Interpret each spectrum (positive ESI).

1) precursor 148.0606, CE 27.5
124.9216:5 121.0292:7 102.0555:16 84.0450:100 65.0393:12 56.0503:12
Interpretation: [M+H]+ of C5H9NO4, probably glutamic acid, NC(CCC(=O)O)C(=O)O. Class: Carboxylic acids and derivatives. Estimated probability 0.85.
Candidates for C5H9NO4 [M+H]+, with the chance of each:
- glutamic acid, NC(CCC(=O)O)C(=O)O, p=85%
- not listed, p=15%
Peak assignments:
- 102.0555 C4H8NO2+ (loss of CH2O2)
- 84.0450 C4H6NO+ (loss of CH2O2 + H2O)
- 56.0503 C3H6N+ (loss of C2H4O4)

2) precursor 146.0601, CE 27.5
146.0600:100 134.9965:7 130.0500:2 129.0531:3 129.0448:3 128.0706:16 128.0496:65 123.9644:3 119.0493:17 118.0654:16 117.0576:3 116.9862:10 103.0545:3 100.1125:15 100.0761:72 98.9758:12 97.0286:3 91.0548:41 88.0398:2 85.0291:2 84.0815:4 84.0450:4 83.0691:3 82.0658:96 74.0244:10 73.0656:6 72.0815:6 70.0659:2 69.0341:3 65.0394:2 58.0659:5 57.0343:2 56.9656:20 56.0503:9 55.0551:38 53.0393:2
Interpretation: Composition C9H8NO+; not identified further.

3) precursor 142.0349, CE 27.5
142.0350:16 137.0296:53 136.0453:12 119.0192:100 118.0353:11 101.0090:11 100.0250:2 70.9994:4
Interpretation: Reads as magnesium adduct ion (MgC4H8NO3+). Estimated probability 0.95.

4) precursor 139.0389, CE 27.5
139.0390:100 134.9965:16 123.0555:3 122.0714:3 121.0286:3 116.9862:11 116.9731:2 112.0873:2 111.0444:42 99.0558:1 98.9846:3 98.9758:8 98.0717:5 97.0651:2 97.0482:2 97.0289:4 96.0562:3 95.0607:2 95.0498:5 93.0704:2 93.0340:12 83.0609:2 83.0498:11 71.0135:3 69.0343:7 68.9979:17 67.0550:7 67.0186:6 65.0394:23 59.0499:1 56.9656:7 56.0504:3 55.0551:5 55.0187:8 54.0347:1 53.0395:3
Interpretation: C7H7O3+; most likely C7H6O3 as [M+H]+. No structure assigned. Estimated probability 0.80.
Candidates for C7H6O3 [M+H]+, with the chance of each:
- 3,6-dihydroxycyclohepta-2,4,6-trien-1-one, O=c1cc(O)ccc(O)c1, p=28%
- 2-hydroxy-5-methylcyclohexa-2,5-diene-1,4-dione, CC1=CC(=O)C(O)=CC1=O, p=9%
- not listed, p=63%
Peak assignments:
- 139.0390 precursor
- 121.0286 C7H5O2+ (loss of H2O)
- 111.0444 C6H7O2+ (loss of CO)
- 97.0289 C5H5O2+ (loss of C2H2O)
- 95.0498 C6H7O+ (loss of CO2)
- 93.0340 C6H5O+ (loss of CH2O2)
- 83.0498 C5H7O+ (loss of C2O2)
- 71.0135 C3H3O2+ (loss of C4H4O)
- 69.0343 C4H5O+ (loss of C3H2O2)
- 68.9979 C3HO2+ (loss of C4H6O)
- 67.0550 C5H7+ (loss of C2O3)
- 67.0186 C4H3O+ (loss of C3H4O2)
- 65.0394 C5H5+ (loss of C2H2O3)
- 55.0551 C4H7+ (loss of C3O3)
- 55.0187 C3H3O+ (loss of C4H4O2)
- 53.0395 C4H5+ (loss of C3H2O3)

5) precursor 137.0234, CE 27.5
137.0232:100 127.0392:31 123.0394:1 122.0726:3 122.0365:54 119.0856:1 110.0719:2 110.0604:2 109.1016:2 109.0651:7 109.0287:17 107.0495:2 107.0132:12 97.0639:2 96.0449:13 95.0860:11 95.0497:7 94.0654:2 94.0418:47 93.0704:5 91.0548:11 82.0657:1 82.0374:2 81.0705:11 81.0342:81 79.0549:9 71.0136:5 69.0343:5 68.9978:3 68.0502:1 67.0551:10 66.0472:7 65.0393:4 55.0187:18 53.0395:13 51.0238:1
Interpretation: Tentative composition C7H5O3+.

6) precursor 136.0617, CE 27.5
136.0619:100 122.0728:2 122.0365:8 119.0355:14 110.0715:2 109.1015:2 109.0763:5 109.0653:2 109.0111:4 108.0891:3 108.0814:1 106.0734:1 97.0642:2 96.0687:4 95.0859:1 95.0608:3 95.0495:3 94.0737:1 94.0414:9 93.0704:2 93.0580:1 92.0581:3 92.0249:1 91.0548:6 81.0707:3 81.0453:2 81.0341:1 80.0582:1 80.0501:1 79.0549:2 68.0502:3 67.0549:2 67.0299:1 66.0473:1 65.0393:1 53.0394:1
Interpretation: Composition C5H6N5+; not identified further.

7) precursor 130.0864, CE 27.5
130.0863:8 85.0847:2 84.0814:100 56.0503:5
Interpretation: C6H12NO2+; most likely C6H11NO2 as [M+H]+. No structure assigned. Estimated probability 0.87.
Candidates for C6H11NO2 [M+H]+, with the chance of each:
- Pipecolic acid, O=C(O)C1CCCCN1, p=24%
- 2-(aziridin-1-yl)butanoic acid, CCC(C(=O)O)N1CC1, p=4%
- not listed, p=72%
Peak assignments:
- 130.0863 precursor
- 84.0814 C5H10N+ (loss of CH2O2)
- 56.0503 C3H6N+ (loss of C3H6O2)

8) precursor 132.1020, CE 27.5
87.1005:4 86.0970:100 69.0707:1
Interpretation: [M+H]+ of C6H13NO2; a weak lead is Leucine, CC(C)CC(N)C(=O)O or something close to it. Class: Carboxylic acids and derivatives. Estimated probability 0.56.
Candidates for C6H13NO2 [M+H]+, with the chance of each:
- Leucine, CC(C)CC(N)C(=O)O, p=56%
- Isoleucine, CCC(C)C(N)C(=O)O, p=8%
- not listed, p=36%
Peak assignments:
- 86.0970 C5H12N+ (loss of CH2O2)

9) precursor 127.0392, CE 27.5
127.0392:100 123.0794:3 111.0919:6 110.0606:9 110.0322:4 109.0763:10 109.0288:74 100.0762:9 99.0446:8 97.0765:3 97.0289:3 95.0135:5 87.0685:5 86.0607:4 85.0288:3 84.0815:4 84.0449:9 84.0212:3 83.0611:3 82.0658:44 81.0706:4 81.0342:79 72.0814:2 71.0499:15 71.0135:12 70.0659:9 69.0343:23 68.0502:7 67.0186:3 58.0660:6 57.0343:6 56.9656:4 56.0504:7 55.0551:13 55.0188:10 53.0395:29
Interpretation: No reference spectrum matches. No formula scored well. Mass differences fit H2O to 109.0288, CO to 99.0446, CH2O2 to 81.0342, C2H2O3 to 53.0395. Low-mass fragments fit 109.0288 C6H5O2+, 99.0446 C5H7O2+.

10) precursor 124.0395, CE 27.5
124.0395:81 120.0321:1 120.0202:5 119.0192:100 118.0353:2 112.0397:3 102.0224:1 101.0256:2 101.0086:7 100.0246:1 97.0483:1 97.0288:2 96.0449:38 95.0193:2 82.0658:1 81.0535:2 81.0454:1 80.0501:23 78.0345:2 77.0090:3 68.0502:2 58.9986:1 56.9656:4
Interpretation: [M+H]+ of C6H5NO2, probably nicotinic acid, O=C(O)c1cccnc1.

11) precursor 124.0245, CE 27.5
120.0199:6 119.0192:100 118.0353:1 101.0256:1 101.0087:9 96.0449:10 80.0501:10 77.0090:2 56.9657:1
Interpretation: Reads as magnesium adduct ion (MgC4H6NO2+). Estimated probability 0.91.

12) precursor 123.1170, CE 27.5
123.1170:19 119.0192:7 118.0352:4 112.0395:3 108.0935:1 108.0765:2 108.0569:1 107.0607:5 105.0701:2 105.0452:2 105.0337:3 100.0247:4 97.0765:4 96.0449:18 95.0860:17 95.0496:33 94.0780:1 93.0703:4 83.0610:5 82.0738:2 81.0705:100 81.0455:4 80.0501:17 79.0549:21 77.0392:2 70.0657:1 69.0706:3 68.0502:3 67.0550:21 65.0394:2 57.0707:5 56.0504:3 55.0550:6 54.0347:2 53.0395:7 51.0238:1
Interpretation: Tentative composition C9H15+. The call may need more than this one scan. Estimated probability 0.83.
Peak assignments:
- 123.1170 precursor
- 95.0860 C7H11+ (loss of C2H4)
- 81.0705 C6H9+ (loss of C3H6)
- 79.0549 C6H7+ (loss of C3H8)
- 67.0550 C5H7+ (loss of C4H8)
- 57.0707 C4H9+ (loss of C5H6)
- 55.0550 C4H7+ (loss of C5H8)
- 53.0395 C4H5+ (loss of C5H10)

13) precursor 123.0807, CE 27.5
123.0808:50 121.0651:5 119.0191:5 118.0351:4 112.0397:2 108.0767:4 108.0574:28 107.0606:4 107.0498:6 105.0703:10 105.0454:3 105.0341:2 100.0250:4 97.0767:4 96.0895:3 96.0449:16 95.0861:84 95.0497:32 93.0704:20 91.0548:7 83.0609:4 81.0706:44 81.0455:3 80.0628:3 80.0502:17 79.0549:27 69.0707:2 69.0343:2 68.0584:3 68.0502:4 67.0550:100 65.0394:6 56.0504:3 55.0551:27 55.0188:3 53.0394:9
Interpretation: C8H11O+; most likely C8H10O as [M+H]+. No structure assigned. Estimated probability 0.74.
Peak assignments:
- 123.0808 precursor
- 108.0574 C7H8O+•
- 107.0498 C7H7O+ (loss of CH4)
- 105.0703 C8H9+ (loss of H2O)
- 95.0861 C7H11+ (loss of CO)
- 95.0497 C6H7O+ (loss of C2H4)
- 93.0704 C7H9+ (loss of CH2O)
- 91.0548 C7H7+ (loss of CH4O)
- 81.0706 C6H9+ (loss of C2H2O)
- 79.0549 C6H7+ (loss of C2H4O)
- 67.0550 C5H7+ (loss of C3H4O)
- 65.0394 C5H5+ (loss of C3H6O)
- 55.0551 C4H7+ (loss of C4H4O)
- 53.0394 C4H5+ (loss of C4H6O)

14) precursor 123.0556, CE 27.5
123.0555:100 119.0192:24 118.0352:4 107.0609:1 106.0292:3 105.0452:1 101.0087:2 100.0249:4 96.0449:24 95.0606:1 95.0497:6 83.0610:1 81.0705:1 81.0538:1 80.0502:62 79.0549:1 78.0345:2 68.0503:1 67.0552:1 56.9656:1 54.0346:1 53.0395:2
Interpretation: [M+H]+ of C6H6N2O, probably Nicotinamide, NC(=O)c1cccnc1. Class: Pyridines and derivatives. Estimated probability 0.78.
Candidates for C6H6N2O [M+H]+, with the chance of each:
- Nicotinamide, NC(=O)c1cccnc1, p=78%
- not listed, p=22%
Peak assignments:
- 123.0555 precursor
- 106.0292 C6H4NO+ (loss of NH3)
- 96.0449 C5H6NO+ (loss of HCN)
- 80.0502 C5H6N+ (loss of HNCO)

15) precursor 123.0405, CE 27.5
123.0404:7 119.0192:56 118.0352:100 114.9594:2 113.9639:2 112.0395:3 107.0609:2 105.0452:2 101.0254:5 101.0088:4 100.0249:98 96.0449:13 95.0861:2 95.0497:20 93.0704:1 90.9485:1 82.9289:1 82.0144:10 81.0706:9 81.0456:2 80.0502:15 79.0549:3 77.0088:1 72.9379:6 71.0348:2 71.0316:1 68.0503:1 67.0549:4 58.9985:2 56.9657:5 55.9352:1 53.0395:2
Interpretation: Reads as magnesium adduct ion (MgC4H7N2O+). Estimated probability 0.82.

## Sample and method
Species named by the depositors: Albizia julibrissin
Mass spectrometer: Q Exactive
Data set: Reference metabolome of Albizia julibrissin, several tissues, redundant spectra removed
